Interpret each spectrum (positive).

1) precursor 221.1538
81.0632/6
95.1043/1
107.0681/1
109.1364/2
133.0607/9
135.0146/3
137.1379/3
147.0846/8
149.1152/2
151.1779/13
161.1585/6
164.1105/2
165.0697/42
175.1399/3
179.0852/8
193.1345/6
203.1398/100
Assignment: Best ion formula, uncertain: C14H21O2+. The call may need more than this one scan. It comes off at 14.1 min.

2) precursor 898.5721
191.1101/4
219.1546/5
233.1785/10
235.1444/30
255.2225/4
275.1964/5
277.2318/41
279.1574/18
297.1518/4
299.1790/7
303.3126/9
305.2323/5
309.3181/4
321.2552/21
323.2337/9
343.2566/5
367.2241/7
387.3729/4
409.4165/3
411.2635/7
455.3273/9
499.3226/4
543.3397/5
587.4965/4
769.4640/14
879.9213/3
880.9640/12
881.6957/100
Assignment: The ion is C44H84NO17+. This scan alone may not settle the call. Some main peaks are unassigned, so the spectrum may be mixed. It comes off at 14.7 min.

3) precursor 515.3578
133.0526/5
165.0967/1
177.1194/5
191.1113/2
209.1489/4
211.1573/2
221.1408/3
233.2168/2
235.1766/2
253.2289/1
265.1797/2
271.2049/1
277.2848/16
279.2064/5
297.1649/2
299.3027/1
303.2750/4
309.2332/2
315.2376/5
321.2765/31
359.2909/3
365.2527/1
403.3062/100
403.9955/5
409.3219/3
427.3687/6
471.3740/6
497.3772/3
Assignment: [M+H]+ of C28H50O8; best candidate, uncertain: CC(C)(C)CC(C)(C)c1ccc(OCCOCCOCCOCCOCCOCCOCCO)cc1. Class: Benzene and substituted derivatives. This scan alone may not settle the call. Confidence 0.61. It comes off at 14.8 min.
Peaks: 321.2765 = C21H37O2+ | 403.3062 = C22H43O6+
Structure candidates for C28H50O8 [M+H]+, most likely first: CC(C)(C)CC(C)(C)c1ccc(OCCOCCOCCOCCOCCOCCOCCO)cc1 0.61 | CCCCCCCCc1ccc(OCCOCCOCCOCCOCCOCCOCCO)cc1 0.03 | not listed 0.36

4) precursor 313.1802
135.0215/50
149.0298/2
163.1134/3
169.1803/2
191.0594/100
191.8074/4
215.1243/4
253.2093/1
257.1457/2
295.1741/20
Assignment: The ion is C20H25O3+. This scan alone may not settle the call. Some main peaks are unassigned, so the spectrum may be mixed. It comes off at 14.8 min.

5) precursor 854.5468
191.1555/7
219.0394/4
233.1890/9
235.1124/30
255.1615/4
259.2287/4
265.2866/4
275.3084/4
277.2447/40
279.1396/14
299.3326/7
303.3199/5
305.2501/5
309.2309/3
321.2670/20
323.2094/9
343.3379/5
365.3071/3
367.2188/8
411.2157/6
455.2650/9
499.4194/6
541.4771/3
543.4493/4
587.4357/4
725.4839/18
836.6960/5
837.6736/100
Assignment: The ion is C42H80NO16+. This scan alone may not settle the call. Some main peaks are unassigned, so the spectrum may be mixed. It comes off at 14.8 min.

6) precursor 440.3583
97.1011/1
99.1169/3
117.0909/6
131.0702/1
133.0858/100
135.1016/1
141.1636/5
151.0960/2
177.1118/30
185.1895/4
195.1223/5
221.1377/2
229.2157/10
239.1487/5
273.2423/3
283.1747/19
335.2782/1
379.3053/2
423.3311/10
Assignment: Tentatively CCCCCCCCCCOCCOCCOCCOCCOCCOCCO or a related isomer (C22H46O7, [M+NH4]+). Class: Organooxygen compounds. Confidence 0.52. It comes off at 14.9 min.
Peaks: 117.0909 = C6H13O2+ | 133.0858 = C6H13O3+ | 141.1636 = C10H21+ | 177.1118 = C8H17O4+ | 185.1895 = C12H25O+ | 195.1223 = C8H19O5+ | 229.2157 = C14H29O2+ | 239.1487 = C10H23O6+ | 283.1747 = C12H27O7+ | 423.3311 = C22H47O7+
Structure candidates for C22H46O7 [M+NH4]+, most likely first: CCCCCCCCCCOCCOCCOCCOCCOCCOCCO 0.30 | CC(C)CCCCCCCOCCOCCOCCOCCOCCOCCO 0.05 | not listed 0.65

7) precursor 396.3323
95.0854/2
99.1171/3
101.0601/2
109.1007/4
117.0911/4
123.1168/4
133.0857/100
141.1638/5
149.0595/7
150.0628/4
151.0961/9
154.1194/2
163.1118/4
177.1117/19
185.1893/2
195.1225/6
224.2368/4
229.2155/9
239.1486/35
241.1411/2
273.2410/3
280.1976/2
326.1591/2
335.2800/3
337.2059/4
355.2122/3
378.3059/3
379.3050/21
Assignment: Tentatively 2-[2-[2-[2-(2-decoxyethoxy)ethoxy]ethoxy]ethoxy]ethanol, CCCCCCCCCCOCCOCCOCCOCCOCCO or a related isomer (C20H42O6, [M+NH4]+). Class: Organooxygen compounds. Confidence 0.50. It comes off at 15.1 min.
Peaks: 133.0857 = C6H13O3+ | 141.1638 = C10H21+ | 151.0961 = C6H15O4+ | 177.1117 = C8H17O4+ | 195.1225 = C8H19O5+ | 239.1486 = C10H23O6+ | 379.3050 = C20H43O6+
Structure candidates for C20H42O6 [M+NH4]+, most likely first: 2-[2-[2-[2-(2-decoxyethoxy)ethoxy]ethoxy]ethoxy]ethanol, CCCCCCCCCCOCCOCCOCCOCCOCCO 0.28 | CCCCCC(C)CCCOCCOCCOCCOCCOCCO 0.05 | CCCCCCC(C)CCOCCOCCOCCOCCOCCO 0.05 | CC(C)CCCCCCCOCCOCCOCCOCCOCCO 0.04 | CCCCCCCC(C)COCCOCCOCCOCCOCCO 0.03 | not listed 0.55

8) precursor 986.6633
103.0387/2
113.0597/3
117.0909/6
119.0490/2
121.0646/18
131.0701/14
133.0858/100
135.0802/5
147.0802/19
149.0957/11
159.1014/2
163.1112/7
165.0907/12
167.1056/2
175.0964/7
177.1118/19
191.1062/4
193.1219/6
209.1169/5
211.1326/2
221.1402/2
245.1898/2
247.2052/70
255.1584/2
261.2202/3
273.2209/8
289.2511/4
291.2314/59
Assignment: Tentatively CCCCCCCCCc1ccc(OCCOCCOCCOCCOCCOCCOCCOCCOCCOCCOCCOCCOCCOCCOCCOCCOCCO)cc1 or a related isomer (C49H92O18, [M+NH4]+). Confidence 0.51. It comes off at 15.3 min.
Peaks: 117.0909 = C6H13O2+ | 121.0646 = C8H9O+ | 131.0701 = C6H11O3+ | 133.0858 = C6H13O3+ | 135.0802 = C9H11O+ | 147.0802 = C10H11O+ | 149.0957 = C10H13O+ | 163.1112 = C11H15O+ | 165.0907 = C10H13O2+ | 175.0964 = C8H15O4+ | 177.1118 = C8H17O4+ | 191.1062 = C12H15O2+ | 193.1219 = C12H17O2+ | 209.1169 = C12H17O3+ | 247.2052 = C17H27O+ | 273.2209 = C19H29O+ | 289.2511 = C20H33O+ | 291.2314 = C19H31O2+
Structure candidates for C49H92O18 [M+NH4]+, most likely first: CCCCCCCCCc1ccc(OCCOCCOCCOCCOCCOCCOCCOCCOCCOCCOCCOCCOCCOCCOCCOCCOCCO)cc1 0.36 | not listed 0.64

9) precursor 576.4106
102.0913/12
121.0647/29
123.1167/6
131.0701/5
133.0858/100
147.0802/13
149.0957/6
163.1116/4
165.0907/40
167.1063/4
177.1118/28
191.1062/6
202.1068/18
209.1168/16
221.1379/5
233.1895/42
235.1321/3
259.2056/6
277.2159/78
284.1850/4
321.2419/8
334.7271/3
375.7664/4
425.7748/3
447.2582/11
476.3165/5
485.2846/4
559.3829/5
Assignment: Tentatively Anapoe-X-114, CC(C)(C)CC(C)(C)c1ccc(OCCOCCOCCOCCOCCOCCOCCOCCO)cc1 or a related isomer (C30H54O9, [M+NH4]+). Class: Benzene and substituted derivatives. Confidence 0.52. It comes off at 15.4 min.
Peaks: 121.0647 = C8H9O+ | 123.1167 = C9H15+ | 131.0701 = C6H11O3+ | 133.0858 = C6H13O3+ | 147.0802 = C10H11O+ | 149.0957 = C10H13O+ | 165.0907 = C10H13O2+ | 177.1118 = C8H17O4+ | 191.1062 = C12H15O2+ | 202.1068 = C9H16NO4+ | 209.1168 = C12H17O3+ | 221.1379 = C10H21O5+ | 233.1895 = C16H25O+ | 259.2056 = C18H27O+ | 277.2159 = C18H29O2+ | 447.2582 = C22H39O9+ | 559.3829 = C30H55O9+
Structure candidates for C30H54O9 [M+NH4]+, most likely first: Anapoe-X-114, CC(C)(C)CC(C)(C)c1ccc(OCCOCCOCCOCCOCCOCCOCCOCCO)cc1 0.36 | not listed 0.64

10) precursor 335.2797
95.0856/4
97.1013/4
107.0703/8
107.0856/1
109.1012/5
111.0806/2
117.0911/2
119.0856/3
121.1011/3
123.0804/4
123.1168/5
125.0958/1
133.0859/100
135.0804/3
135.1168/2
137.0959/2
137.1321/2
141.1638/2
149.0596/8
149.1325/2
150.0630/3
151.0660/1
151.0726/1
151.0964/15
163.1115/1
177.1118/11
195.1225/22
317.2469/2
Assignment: Tentatively 2-[2-[2-(2-decoxyethoxy)ethoxy]ethoxy]ethanol, CCCCCCCCCCOCCOCCOCCOCCO or a related isomer (C18H38O5, [M+H]+). Class: Organooxygen compounds. Confidence 0.51. It comes off at 15.4 min.
Peaks: 97.1013 = C7H13+ | 107.0703 = C4H11O3+ | 109.1012 = C8H13+ | 123.1168 = C9H15+ | 151.0964 = C6H15O4+ | 195.1225 = C8H19O5+
Structure candidates for C18H38O5 [M+H]+, most likely first: 2-[2-[2-(2-decoxyethoxy)ethoxy]ethoxy]ethanol, CCCCCCCCCCOCCOCCOCCOCCO 0.26 | not listed 0.74

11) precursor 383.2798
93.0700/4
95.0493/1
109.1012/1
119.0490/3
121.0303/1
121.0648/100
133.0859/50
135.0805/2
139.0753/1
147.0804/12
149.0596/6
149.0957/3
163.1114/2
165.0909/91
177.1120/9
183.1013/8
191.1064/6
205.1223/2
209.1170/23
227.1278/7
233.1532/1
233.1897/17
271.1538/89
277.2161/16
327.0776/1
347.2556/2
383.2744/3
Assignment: Tentatively Triton X-45(n=4), CC(C)(C)CC(C)(C)c1ccc(OCCOCCOCCOCCO)cc1 or a related isomer (C22H38O5, [M+H]+). Class: Benzene and substituted derivatives. Confidence 0.53. It comes off at 15.4 min.
Peaks: 93.0700 = C7H9+ | 121.0648 = C8H9O+ | 147.0804 = C10H11O+ | 149.0596 = C9H9O2+ | 165.0909 = C10H13O2+ | 183.1013 = C10H15O3+ | 191.1064 = C12H15O2+ | 209.1170 = C12H17O3+ | 227.1278 = C12H19O4+ | 233.1897 = C16H25O+ | 271.1538 = C14H23O5+ | 277.2161 = C18H29O2+
Structure candidates for C22H38O5 [M+H]+, most likely first: Triton X-45(n=4), CC(C)(C)CC(C)(C)c1ccc(OCCOCCOCCOCCO)cc1 0.44 | not listed 0.56

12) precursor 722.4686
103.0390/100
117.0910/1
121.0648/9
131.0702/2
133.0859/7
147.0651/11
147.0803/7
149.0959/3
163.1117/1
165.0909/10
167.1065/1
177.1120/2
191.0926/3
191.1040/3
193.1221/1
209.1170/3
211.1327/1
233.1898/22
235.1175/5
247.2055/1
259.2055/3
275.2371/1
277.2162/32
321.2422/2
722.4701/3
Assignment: Tentatively CCCCCCCCc1ccc(OCCOCCOCCOCCOCCOCCOCCOCCOCCOCCOCC(=O)O)cc1 or a related isomer (C36H64O13, [M+NH4]+). Confidence 0.51. It comes off at 15.4 min.
Peaks: 103.0390 = C4H7O3+ | 121.0648 = C8H9O+ | 133.0859 = C6H13O3+ | 147.0651 = C6H11O4+ | 147.0803 = C10H11O+ | 165.0909 = C10H13O2+ | 233.1898 = C16H25O+ | 235.1175 = C10H19O6+ | 277.2162 = C18H29O2+ | 722.4701 = C36H68NO13+ precursor
Structure candidates for C36H64O13 [M+NH4]+, most likely first: CC(C)(C)CC(C)(C)c1ccc(OCCOCCOCCOCCOCCOCCOCCOCCOCCOCCOCC(=O)O)cc1 0.30 | CCCCCCCCc1ccc(OCCOCCOCCOCCOCCOCCOCCOCCOCCOCCOCC(=O)O)cc1 0.14 | not listed 0.56

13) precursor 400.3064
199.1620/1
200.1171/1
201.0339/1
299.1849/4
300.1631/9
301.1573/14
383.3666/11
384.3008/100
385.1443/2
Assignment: Best ion formula, uncertain: C22H42NO5+. This ion alone may not settle the call. Some main peaks are unassigned, so the spectrum may be mixed. It comes off at 15.5 min.

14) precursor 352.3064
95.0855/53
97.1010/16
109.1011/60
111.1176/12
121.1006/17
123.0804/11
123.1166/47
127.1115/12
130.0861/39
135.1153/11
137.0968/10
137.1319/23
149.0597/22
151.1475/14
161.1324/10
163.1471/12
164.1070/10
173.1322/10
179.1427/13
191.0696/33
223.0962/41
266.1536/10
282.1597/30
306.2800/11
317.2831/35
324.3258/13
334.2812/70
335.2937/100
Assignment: Small ions: 151.1475 C11H19+, 137.1319 C10H17+, 137.0968 C9H13O+, 123.1166 C9H15+, 121.1006 C9H13+, 111.1176 C8H15+, 109.1011 C8H13+, 97.1010 C7H13+, 95.0855 C7H11+. It comes off at 15.6 min.

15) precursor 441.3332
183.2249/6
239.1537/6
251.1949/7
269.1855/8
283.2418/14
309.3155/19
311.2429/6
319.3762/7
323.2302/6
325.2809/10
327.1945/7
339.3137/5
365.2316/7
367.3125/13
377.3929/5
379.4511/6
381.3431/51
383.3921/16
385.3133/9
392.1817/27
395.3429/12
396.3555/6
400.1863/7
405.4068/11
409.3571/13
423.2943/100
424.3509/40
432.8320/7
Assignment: Best ion formula, uncertain: C24H45N2O5+. This ion alone may not settle the call. It comes off at 16.0 min.

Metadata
Sample origin: Homo sapiens
Instrument: LTQ Orbitrap Velos
Treatment: mock infection (control)
Material: primary lung fibroblasts
Method: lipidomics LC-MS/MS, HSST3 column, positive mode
Time: 36 h
Study: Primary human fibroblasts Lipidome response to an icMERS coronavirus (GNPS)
